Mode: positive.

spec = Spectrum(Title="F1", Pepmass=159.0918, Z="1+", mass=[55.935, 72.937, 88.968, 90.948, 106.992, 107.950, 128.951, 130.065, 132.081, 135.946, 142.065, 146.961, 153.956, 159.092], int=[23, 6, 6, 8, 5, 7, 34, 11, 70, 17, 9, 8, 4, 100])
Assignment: Composition C10H11N2+; not identified further. Eluted at 51 s.

spec = Spectrum(Title="F2", Pepmass=350.0845, Z="1+", mass=[163.957, 174.052, 212.823, 350.085], int=[7, 100, 7, 36], annotation=["", "C8H9NNaO2+", "", "precursor"])
Assignment: [M+Na]+ of C14H17NO8; a weak lead is Acetaminophen glucuronide, CC(=O)Nc1ccc(OC2OC(C(=O)O)C(O)C(O)C2O)cc1 or something close to it. Estimated probability 0.57. Eluted at 26 s.
Possible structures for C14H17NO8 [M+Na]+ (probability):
57% Acetaminophen glucuronide, CC(=O)Nc1ccc(OC2OC(C(=O)O)C(O)C(O)C2O)cc1
3% CC(=O)Nc1cccc(OC2OC(C(=O)O)C(O)C(O)C2O)c1 (in silico)
40% none of these

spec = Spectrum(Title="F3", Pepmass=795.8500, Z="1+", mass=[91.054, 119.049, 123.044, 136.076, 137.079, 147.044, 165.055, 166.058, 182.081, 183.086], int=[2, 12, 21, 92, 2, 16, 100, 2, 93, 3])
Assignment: Low-mass fragments fit 136.076 C8H10NO+, 123.044 C7H7O2+. Often a marker: 136.076 (tyrosine immonium); isomers are possible. No formula scored well. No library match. Eluted at 22 s.

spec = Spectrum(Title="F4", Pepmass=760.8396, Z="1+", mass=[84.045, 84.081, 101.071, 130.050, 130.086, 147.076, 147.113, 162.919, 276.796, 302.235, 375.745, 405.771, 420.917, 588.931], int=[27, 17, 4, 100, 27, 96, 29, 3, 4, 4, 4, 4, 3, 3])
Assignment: Low-mass fragments fit 147.113 C6H15N2O2+, 147.076 C5H11N2O3+, 130.086 C6H12NO2+, 130.050 C5H8NO3+, 84.081 C5H10N+, 84.045 C4H6NO+. Often a marker: 84.081 (lysine or pipecolate immonium), 84.045 (glutamate or glutamine fragment); isomers are possible. No formula scored well. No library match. Eluted at 24 s.

spec = Spectrum(Title="F5", Pepmass=371.2281, Z="1+", mass=[76.952, 89.060, 97.983, 133.086, 177.112, 273.214, 313.328], int=[4, 100, 4, 53, 7, 5, 20], annotation=["", "C4H9O2+", "", "C6H13O3+", "C8H17O4+", "", ""])
Assignment: [M+H]+ of C16H34O9, probably Octaethylene glycol, OCCOCCOCCOCCOCCOCCOCCOCCO. Class: Organooxygen compounds. Estimated probability 0.90. Eluted at 131 s.
Possible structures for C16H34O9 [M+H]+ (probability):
90% Octaethylene glycol, OCCOCCOCCOCCOCCOCCOCCOCCO
10% none of these

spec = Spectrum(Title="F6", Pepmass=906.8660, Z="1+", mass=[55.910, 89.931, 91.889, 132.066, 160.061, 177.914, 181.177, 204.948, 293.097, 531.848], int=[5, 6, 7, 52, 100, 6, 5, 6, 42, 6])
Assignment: Low-mass fragments fit 160.061 C6H10NO4+, 132.066 C5H10NO3+. No formula scored well. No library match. Eluted at 26 s.

spec = Spectrum(Title="F7", Pepmass=185.1286, Z="1+", mass=[98.060, 100.076, 125.107, 126.091, 143.118, 153.055, 185.128], int=[6, 5, 29, 100, 15, 3, 16], annotation=["C5H8NO+ (loss of C4H9NO)", "C5H10NO+ (loss of C4H7NO)", "C7H13N2+ (loss of C2H4O2)", "C7H12NO+ (loss of C2H5NO)", "C7H15N2O+ (loss of C2H2O)", "", "precursor"])
Assignment: [M+H]+ of C9H16N2O2, probably N-[3-(2-oxopyrrolidin-1-yl)propyl]acetamide, CC(=O)NCCCN1CCCC1=O. Class: Pyrrolidines. Estimated probability 0.76. Eluted at 39 s.
Possible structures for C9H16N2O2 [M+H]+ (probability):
76% N-[3-(2-oxopyrrolidin-1-yl)propyl]acetamide, CC(=O)NCCCN1CCCC1=O
24% none of these

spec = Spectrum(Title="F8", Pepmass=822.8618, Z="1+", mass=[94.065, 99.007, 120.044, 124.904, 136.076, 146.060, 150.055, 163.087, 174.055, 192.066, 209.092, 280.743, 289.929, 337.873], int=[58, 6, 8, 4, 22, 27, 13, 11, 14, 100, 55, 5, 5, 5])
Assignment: Low-mass fragments fit 136.076 C8H10NO+, 94.065 C6H8N+. Often a marker: 136.076 (tyrosine immonium); isomers are possible. No formula scored well. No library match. Eluted at 27 s.

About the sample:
Organism: Homo sapiens
Instrument: Q Exactive
This injection: material: plasma; clinical group: osteoarthritis
Data set: 05122022 Osteoarthritis plasma
Tags: plasma, arthritis
